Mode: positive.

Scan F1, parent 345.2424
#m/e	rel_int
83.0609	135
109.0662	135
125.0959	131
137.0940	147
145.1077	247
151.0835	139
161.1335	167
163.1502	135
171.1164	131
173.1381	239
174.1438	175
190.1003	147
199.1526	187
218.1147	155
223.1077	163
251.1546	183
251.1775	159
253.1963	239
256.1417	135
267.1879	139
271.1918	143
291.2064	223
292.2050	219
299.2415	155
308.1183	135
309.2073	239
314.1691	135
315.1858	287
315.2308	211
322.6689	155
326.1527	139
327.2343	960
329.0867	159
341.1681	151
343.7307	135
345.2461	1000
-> Ion formula probably C22H33O3+. Retention 4.4 min.

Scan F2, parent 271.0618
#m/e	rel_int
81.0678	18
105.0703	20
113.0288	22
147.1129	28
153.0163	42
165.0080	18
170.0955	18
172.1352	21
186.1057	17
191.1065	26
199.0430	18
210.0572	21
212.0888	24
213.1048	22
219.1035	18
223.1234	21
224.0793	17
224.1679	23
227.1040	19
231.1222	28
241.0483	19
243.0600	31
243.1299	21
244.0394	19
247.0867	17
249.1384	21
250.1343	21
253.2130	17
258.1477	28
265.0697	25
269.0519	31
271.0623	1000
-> Ion formula probably C15H11O5+. A better scan would help confirm this. Retention 4.5 min.

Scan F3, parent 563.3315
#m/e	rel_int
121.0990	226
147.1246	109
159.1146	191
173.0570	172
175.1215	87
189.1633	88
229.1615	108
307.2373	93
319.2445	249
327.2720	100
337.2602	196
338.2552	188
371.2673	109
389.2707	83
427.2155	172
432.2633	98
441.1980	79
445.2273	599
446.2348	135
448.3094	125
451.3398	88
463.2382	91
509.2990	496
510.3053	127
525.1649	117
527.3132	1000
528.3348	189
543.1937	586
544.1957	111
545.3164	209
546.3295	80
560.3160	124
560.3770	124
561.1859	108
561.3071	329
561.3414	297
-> Neutral losses: 2 H2O to 527.3132, 3 H2O to 509.2990. By mass alone: 147.1246 C5H15N4O+. Retention 4.5 min.

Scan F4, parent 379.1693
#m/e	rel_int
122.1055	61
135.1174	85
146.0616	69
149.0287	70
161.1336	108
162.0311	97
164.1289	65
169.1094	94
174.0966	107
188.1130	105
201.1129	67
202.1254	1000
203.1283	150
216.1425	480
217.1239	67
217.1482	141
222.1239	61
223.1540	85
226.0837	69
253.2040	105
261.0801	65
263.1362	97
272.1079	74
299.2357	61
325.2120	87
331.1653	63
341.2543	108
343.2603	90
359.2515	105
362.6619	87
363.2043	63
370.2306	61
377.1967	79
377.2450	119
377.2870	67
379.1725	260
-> C19H27N2O4S+; most likely C19H26N2O4S as [M+H]+. No structure assigned. A better scan would help confirm this. Retention 4.5 min.
Fragment ions: 379.1725 = precursor; 331.1653 = C18H23N2O4+ (CH4S lost); 223.1540 = C14H23S+; 217.1239 = C14H17O2+; 216.1425 = C11H22NOS+; 202.1254 = C10H20NOS+; 201.1129 = C10H17O4+; 174.0966 = C8H16NOS+; 164.1289 = C7H18NO3+; 161.1336 = C12H17+; 149.0287 = C5H9O3S+; 146.0616 = C9H8NO+; 135.1174 = C10H15+

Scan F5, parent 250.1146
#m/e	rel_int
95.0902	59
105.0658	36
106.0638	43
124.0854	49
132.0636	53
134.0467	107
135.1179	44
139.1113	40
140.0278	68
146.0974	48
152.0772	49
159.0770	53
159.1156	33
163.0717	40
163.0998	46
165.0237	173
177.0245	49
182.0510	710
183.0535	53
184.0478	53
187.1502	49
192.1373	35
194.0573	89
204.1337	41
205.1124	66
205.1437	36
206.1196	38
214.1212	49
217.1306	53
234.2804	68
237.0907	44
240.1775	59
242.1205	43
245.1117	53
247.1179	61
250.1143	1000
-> [M+H]+ of C11H15N5S; best candidate, uncertain: N-(3-methylbut-2-enyl)-2-methylsulfanyl-7H-purin-6-amine, CSc1nc(NCC=C(C)C)c2[nH]cnc2n1. A better scan would help confirm this. Retention 4.5 min.
Ranked candidates for C11H15N5S [M+H]+: N-(3-methylbut-2-enyl)-2-methylsulfanyl-7H-purin-6-amine, CSc1nc(NCC=C(C)C)c2[nH]cnc2n1 54%; not listed 46%
Fragment ions: 250.1143 = precursor; 182.0510 = C6H8N5S+ (C5H8 lost); 177.0245 = C7H5N4S+ (C4H11N lost); 165.0237 = C6H5N4S+ (C5H11N lost); 163.0998 = C8H11N4+ (C3H5NS lost); 140.0278 = C5H6N3S+; 134.0467 = C5H4N5+

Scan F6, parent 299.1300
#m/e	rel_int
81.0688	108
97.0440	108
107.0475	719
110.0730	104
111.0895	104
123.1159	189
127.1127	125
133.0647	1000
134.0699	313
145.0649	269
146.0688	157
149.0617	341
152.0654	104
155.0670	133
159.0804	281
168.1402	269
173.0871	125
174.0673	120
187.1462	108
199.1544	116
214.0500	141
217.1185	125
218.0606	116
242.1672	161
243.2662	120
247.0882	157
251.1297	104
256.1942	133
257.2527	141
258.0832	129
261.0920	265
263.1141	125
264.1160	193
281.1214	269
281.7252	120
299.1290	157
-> [M+H]+ of C18H18O4; best candidate, uncertain: Enterolactone, O=C1OCC(Cc2cccc(O)c2)C1Cc1cccc(O)c1. Much of the strong signal is not assigned to this ion. Retention 4.5 min.

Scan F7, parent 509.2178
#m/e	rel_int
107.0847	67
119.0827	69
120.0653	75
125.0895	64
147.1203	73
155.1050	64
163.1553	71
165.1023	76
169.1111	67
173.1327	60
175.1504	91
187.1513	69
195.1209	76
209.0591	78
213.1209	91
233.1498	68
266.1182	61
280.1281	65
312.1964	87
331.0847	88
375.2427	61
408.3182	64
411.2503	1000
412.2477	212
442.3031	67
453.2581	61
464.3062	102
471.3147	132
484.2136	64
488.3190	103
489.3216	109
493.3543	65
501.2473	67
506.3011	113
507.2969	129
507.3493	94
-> C24H38NaO8S+; most likely C24H38O8S as [M+Na]+. No structure assigned. A better scan would help confirm this. Retention 4.5 min.
Ranked candidates for C24H38O8S [M+Na]+: CC(CCC(=O)O)C1CCC2C3C(O)CC4CC(OS(=O)(=O)O)CCC4(C)C3CC(=O)C12C (in silico) 12%; CC(CCC(=O)O)C1CCC2C3C(OS(=O)(=O)O)CC4CC(=O)CCC4(C)C3CC(O)C12C 11%; CC(CCC(=O)O)C1CCC2C3C(=O)CC4CC(O)CCC4(C)C3CC(OS(=O)(=O)O)C12C (in silico) 3%; not listed 74%
Fragment ions: 411.2503 = C24H36NaO4+ (H2O4S lost); 195.1209 = C12H19S+; 187.1513 = C11H23S+; 175.1504 = C13H19+; 173.1327 = C13H17+; 155.1050 = C7H16NaO2+; 147.1203 = C8H19S+

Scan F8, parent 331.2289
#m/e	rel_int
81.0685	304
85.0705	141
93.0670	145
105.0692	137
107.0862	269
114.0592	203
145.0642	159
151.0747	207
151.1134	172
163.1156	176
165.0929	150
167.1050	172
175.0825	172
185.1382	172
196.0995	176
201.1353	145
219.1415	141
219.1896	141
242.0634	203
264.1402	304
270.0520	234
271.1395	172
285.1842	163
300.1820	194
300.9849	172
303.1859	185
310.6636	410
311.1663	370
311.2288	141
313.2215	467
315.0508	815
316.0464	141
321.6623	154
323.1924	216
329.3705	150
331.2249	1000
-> The ion is C21H31O3+. A better scan would help confirm this. Much of the strong signal is not assigned to this ion. Retention 4.5 min.

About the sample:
Organism: Mus musculus
Instrument: maXis
Preparation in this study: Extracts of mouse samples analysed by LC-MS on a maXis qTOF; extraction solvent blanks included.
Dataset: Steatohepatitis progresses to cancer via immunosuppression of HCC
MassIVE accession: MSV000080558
